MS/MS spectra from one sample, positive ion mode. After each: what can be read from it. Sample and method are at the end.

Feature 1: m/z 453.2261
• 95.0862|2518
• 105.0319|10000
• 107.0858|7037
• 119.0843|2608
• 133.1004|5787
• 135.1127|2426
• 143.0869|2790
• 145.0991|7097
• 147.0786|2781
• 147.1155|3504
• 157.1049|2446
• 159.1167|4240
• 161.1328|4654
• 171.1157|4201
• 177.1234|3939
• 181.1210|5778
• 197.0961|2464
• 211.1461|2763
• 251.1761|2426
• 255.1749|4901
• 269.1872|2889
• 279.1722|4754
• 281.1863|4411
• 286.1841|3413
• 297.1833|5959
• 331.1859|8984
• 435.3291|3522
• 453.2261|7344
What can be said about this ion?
Tentative composition C27H33O6+. It comes off at 349 s.

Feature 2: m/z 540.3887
• 81.0690|2913 (C6H9+)
• 93.0711|3706
• 95.0477|2485 (C6H7O+)
• 95.0853|4780 (C7H11+)
• 107.0842|10000 (C8H11+)
• 109.0651|2278 (C7H9O+)
• 109.0989|3323
• 119.0842|6899 (C9H11+)
• 121.0998|4768
• 125.0964|2422 (C8H13O+)
• 131.0845|3440 (C10H11+)
• 133.0993|5459
• 135.1147|4209
• 137.0926|2151
• 145.0979|3542
• 147.1194|3948
• 149.1313|2393
• 159.1133|3572
• 161.1336|4392
• 171.1158|4006 (C13H15+)
• 173.1337|2532
• 175.1443|4509
• 187.1474|4219 (C14H19+)
• 189.1611|3005
• 201.1634|2329 (C15H21+)
• 215.1758|2595
• 471.3380|2122
• 540.3852|3254 (C30H54NO7+ precursor)
Best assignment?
Ion C30H54NO7+, likely [M+NH4]+ of C30H50O7; structure open. A better scan would help confirm this. Confidence 0.92. It comes off at 350 s.

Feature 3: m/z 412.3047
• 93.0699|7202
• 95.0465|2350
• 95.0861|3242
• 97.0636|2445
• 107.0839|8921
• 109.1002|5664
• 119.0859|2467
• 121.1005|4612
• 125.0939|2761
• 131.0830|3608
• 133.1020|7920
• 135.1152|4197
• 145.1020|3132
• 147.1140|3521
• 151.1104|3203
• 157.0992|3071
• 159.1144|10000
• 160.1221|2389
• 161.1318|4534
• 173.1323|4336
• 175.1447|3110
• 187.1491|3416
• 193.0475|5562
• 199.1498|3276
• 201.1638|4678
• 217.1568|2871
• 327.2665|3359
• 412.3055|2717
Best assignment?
Tentative composition C23H42NO5+. It comes off at 351 s.

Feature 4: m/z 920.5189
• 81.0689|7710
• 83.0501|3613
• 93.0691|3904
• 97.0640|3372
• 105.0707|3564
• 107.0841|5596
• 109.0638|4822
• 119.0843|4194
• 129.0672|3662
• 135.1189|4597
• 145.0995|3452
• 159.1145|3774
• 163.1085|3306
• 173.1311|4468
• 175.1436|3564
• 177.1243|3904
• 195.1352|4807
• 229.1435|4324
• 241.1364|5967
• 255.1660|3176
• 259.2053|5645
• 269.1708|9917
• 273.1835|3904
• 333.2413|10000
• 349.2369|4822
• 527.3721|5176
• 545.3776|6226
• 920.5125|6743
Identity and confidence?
Low-mass fragments fit 173.1311 C13H17+, 119.0843 C9H11+, 107.0841 C8H11+, 93.0691 C7H9+, 81.0689 C6H9+. It comes off at 351 s.

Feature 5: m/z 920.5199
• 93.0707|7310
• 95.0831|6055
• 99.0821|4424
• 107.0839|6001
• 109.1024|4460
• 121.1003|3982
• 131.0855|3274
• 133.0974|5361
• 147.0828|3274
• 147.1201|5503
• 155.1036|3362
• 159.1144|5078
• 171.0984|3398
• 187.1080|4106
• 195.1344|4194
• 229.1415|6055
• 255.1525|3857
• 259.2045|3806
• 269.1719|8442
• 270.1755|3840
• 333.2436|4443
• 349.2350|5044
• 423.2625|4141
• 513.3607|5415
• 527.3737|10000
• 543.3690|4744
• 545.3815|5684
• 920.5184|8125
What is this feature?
Low-mass fragments fit 131.0855 C10H11+. It comes off at 351 s.

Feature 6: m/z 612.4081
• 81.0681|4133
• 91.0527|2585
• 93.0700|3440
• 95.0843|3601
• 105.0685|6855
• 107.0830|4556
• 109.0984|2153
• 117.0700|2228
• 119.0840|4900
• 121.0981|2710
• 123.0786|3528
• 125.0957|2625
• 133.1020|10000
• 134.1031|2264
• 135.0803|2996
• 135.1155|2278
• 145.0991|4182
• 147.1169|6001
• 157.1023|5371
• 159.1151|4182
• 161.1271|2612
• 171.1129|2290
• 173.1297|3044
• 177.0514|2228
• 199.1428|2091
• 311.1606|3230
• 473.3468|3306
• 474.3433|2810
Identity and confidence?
Low-mass fragments fit 147.1169 C11H15+, 135.1155 C10H15+, 135.0803 C9H11O+, 125.0957 C8H13O+, 117.0700 C9H9+, 105.0685 C8H9+, 95.0843 C7H11+, 93.0700 C7H9+. It comes off at 352 s.

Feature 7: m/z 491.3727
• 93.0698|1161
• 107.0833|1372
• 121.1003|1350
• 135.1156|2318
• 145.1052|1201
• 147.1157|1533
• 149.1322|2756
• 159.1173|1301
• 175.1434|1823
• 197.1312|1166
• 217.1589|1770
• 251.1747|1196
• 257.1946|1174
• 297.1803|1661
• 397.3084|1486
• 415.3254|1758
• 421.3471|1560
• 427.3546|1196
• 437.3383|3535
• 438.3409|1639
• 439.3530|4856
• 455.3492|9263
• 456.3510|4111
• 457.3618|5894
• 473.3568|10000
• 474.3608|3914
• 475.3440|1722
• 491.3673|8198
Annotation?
Tentative composition C30H51O5+. It comes off at 353 s.

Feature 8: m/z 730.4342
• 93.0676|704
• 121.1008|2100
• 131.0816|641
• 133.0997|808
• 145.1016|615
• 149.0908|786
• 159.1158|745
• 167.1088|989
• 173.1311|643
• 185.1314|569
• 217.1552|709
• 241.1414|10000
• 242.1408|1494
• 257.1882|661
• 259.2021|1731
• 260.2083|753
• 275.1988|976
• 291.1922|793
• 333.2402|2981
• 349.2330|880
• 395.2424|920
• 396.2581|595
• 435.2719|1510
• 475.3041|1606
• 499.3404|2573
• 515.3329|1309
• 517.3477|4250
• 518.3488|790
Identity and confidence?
Low-mass fragments fit 173.1311 C13H17+, 159.1158 C12H15+, 149.0908 C5H13N2O3+. It comes off at 353 s.

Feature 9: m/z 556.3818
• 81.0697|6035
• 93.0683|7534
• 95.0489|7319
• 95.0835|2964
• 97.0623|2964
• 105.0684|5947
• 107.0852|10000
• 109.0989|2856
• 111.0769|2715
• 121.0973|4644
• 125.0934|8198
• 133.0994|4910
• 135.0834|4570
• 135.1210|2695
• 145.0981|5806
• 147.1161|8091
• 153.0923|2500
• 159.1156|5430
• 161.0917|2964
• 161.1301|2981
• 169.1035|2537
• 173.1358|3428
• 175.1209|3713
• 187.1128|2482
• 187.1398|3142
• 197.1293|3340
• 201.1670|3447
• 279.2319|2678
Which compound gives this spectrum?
Low-mass fragments fit 159.1156 C12H15+, 147.1161 C11H15+, 107.0852 C8H11+, 95.0489 C6H7O+, 81.0697 C6H9+. It comes off at 354 s.

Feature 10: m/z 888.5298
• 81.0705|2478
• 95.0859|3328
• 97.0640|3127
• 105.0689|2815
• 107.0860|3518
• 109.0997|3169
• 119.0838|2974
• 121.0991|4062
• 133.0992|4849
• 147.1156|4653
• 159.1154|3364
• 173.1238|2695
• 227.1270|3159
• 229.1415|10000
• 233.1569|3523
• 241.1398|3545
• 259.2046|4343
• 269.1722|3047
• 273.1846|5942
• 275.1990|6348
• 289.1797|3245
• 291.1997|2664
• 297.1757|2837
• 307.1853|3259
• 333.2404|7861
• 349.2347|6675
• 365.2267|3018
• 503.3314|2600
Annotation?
Low-mass fragments fit 159.1154 C12H15+, 147.1156 C11H15+, 105.0689 C8H9+, 95.0859 C7H11+. It comes off at 354 s.

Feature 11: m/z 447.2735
• 81.0693|219
• 107.0481|609 (C7H7O+)
• 121.0998|255
• 149.0961|257
• 159.1169|208
• 161.0961|236
• 163.1460|318
• 173.0951|261
• 173.1308|468 (C13H17+)
• 175.1104|211
• 177.0903|263
• 185.1311|322
• 191.1421|376
• 197.1330|244
• 203.1057|293
• 211.1455|210
• 243.1372|234
• 243.2090|245
• 253.1938|1110 (C19H25+)
• 271.2046|3901 (C19H27O+)
• 272.2091|535
• 281.1892|2070 (C20H25O+)
• 282.1912|262
• 299.2000|10000 (C20H27O2+)
• 300.2034|1473
• 317.2100|336
• 387.2522|330
• 413.3039|451
What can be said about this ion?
Tentative composition C26H39O6+. Confidence 0.86. It comes off at 356 s.

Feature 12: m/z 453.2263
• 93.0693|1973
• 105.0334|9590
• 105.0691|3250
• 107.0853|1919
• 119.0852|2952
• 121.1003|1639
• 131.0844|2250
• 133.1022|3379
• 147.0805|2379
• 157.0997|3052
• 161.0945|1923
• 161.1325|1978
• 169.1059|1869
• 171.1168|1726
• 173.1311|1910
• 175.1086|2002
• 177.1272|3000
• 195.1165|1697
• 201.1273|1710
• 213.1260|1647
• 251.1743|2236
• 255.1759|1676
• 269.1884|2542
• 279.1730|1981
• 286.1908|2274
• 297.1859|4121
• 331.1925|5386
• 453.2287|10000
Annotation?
Low-mass fragments fit 173.1311 C13H17+, 171.1168 C13H15+, 157.0997 C12H13+, 131.0844 C10H11+, 119.0852 C9H11+, 107.0853 C8H11+, 105.0691 C8H9+, 93.0693 C7H9+. It comes off at 357 s.

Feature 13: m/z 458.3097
• 95.0852|1427 (C7H11+)
• 97.0266|980
• 109.1022|1445
• 121.0996|1389
• 123.1186|905
• 127.0368|1646
• 145.0507|1631
• 147.1176|900
• 149.1304|1057
• 159.1161|1230 (C12H15+)
• 173.1305|905 (C13H17+)
• 187.1464|1021 (C14H19+)
• 259.2067|981
• 261.2210|4043 (C18H29O+)
• 262.2248|903
• 295.1518|1326
• 303.2296|1028
• 351.2289|2120
• 369.2400|3198 (C24H33O3+)
• 387.2535|5229
• 388.2583|1309
• 405.2616|9067 (C24H37O5+)
• 406.2603|1365
• 423.2724|10000 (C24H39O6+)
• 424.2776|1504
• 439.3548|2886
• 440.3607|2397
• 458.3117|1866 (C24H44NO7+ precursor)
What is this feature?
Ion C24H44NO7+, likely [M+NH4]+ of C24H40O7; structure open. Confidence 0.81. It comes off at 357 s.

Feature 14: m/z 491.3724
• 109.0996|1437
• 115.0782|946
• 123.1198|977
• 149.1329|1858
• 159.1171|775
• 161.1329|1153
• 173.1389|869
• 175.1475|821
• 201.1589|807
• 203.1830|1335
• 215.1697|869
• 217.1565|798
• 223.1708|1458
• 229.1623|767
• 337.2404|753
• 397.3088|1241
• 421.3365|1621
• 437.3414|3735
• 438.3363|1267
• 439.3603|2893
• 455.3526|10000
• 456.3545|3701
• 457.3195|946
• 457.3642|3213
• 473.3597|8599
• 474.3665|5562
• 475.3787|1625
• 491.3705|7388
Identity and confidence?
Ion formula C30H51O5+; adduct and structure open. Another ion of the same compound would help confirm this. It comes off at 358 s.

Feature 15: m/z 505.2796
• 145.0998|1100 (C11H13+)
• 157.1013|867 (C12H13+)
• 159.1147|1525
• 171.1164|1040 (C13H15+)
• 173.1309|3647 (C13H17+)
• 175.1117|859 (C12H15O+)
• 177.0907|1236 (C11H13O2+)
• 201.1257|928 (C14H17O+)
• 209.1300|695 (C16H17+)
• 213.1263|703 (C15H17O+)
• 241.1931|984 (C18H25+)
• 251.1769|3528 (C19H23+)
• 269.1890|6094 (C19H25O+)
• 270.1942|738
• 279.1725|5830 (C20H23O+)
• 287.2010|922
• 297.1837|10000 (C20H25O2+)
• 298.1871|1099
• 315.1920|776 (C20H27O3+)
• 339.1949|906 (C22H27O3+)
• 339.2285|1300 (C23H31O2+)
• 357.2049|3384 (C22H29O4+)
• 357.2395|2228 (C23H33O3+)
• 367.2241|1644 (C24H31O3+)
• 385.2360|742 (C24H33O4+)
• 445.2587|1158 (C26H37O6+)
• 455.3507|1727
• 471.3445|875
Annotation?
Tentative composition C28H41O8+. Confidence 0.57. It comes off at 358 s.
Ranked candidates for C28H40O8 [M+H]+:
  CCCC(=O)OC1C(C)CC2(OC(C)=O)C(=O)C(C)=CC3C(CCC4(CO4)C(OC(C)=O)C12)C3(C)C: 0.13
  other: 0.87

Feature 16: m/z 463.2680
• 123.0809|1259
• 147.0781|1406
• 147.1158|1143 (C11H15+)
• 149.0963|2029 (C10H13O+)
• 157.0995|1152 (C12H13+)
• 161.0960|1906 (C11H13O+)
• 173.0950|2083 (C12H13O+)
• 173.1337|1486
• 183.1170|1278 (C14H15+)
• 187.1120|1260
• 199.1074|1113
• 201.1269|1448 (C14H17O+)
• 209.1314|1088 (C16H17+)
• 213.1269|1738 (C15H17O+)
• 239.1403|1328 (C17H19O+)
• 241.1947|1329 (C18H25+)
• 251.1797|2125
• 267.1758|1743
• 269.1880|4519 (C19H25O+)
• 279.1760|2649
• 285.1834|1278 (C19H25O2+)
• 287.0542|1235
• 287.1978|1432 (C19H27O2+)
• 297.1840|10000 (C20H25O2+)
• 315.1929|7764 (C20H27O3+)
• 375.2181|7783
• 376.2181|1174
• 463.2678|2390 (C26H39O7+ precursor)
Annotation?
Tentative composition C26H39O7+. Confidence 0.85. It comes off at 360 s.

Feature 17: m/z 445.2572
• 145.1035|1675
• 157.0988|1306
• 159.1170|2961
• 169.1004|1082 (C13H13+)
• 171.1157|1957 (C13H15+)
• 173.1312|4175 (C13H17+)
• 177.0902|1930 (C11H13O2+)
• 185.1310|1323 (C14H17+)
• 195.1151|1230 (C15H15+)
• 201.1259|1046 (C14H17O+)
• 213.1264|1234 (C15H17O+)
• 241.1942|1015 (C18H25+)
• 251.1781|5767 (C19H23+)
• 269.1892|7534 (C19H25O+)
• 279.1743|6182 (C20H23O+)
• 287.1986|1626 (C19H27O2+)
• 289.1790|2488 (C18H25O3+)
• 297.1844|10000 (C20H25O2+)
• 298.1866|1334
• 315.1979|1066
• 339.2310|1604 (C23H31O2+)
• 357.2055|3293 (C22H29O4+)
• 357.2393|4514 (C23H33O3+)
• 367.2272|1072
• 385.2309|1073
• 411.2887|1203
• 429.2966|1268
• 445.2559|3362 (C26H37O6+ precursor)
Annotation?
Tentative composition C26H37O6+. Class: Prenol lipids. Confidence 0.78. It comes off at 362 s.

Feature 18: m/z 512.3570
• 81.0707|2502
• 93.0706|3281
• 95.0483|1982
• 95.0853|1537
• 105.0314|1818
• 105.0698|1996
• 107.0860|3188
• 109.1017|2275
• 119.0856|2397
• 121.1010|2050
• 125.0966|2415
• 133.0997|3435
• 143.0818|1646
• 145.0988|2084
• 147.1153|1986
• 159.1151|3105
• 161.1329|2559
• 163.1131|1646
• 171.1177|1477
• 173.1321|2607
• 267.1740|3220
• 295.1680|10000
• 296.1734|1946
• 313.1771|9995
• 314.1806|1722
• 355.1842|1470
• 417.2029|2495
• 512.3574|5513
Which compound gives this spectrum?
Tentative composition C28H50NO7+. A better scan would help confirm this. It comes off at 362 s.

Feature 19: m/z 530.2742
• 105.0331|1904 (C7H5O+)
• 119.0849|315
• 135.1153|290
• 143.0858|304
• 145.0999|280
• 147.0815|307
• 157.1012|343
• 159.1159|434 (C12H15+)
• 161.0950|374
• 171.1160|296
• 173.1316|357
• 177.1262|464 (C12H17O+)
• 183.1171|290
• 187.1114|312
• 189.1263|312
• 213.1269|363
• 251.1786|413 (C19H23+)
• 255.1732|407 (C18H23O+)
• 269.1895|989 (C19H25O+)
• 279.1728|734 (C20H23O+)
• 286.1909|378
• 297.1839|2335 (C20H25O2+)
• 298.1869|268
• 314.1872|275
• 331.1898|2220 (C20H27O4+)
• 419.2207|719 (C27H31O4+)
• 453.2274|10000 (C27H33O6+)
• 454.2294|1547
What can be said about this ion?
Ion C29H40NO8+, likely [M+NH4]+ of C29H36O8; structure open. A better scan would help confirm this. Confidence 0.86. It comes off at 363 s.

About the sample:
Organism: Euphorbia lathyris
Mass spectrometer: Maxis II q-TOF
Study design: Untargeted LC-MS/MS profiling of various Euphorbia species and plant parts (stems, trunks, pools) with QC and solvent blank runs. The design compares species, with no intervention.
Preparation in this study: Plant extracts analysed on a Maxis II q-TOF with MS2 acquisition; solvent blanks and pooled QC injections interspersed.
Project: Various plant parts
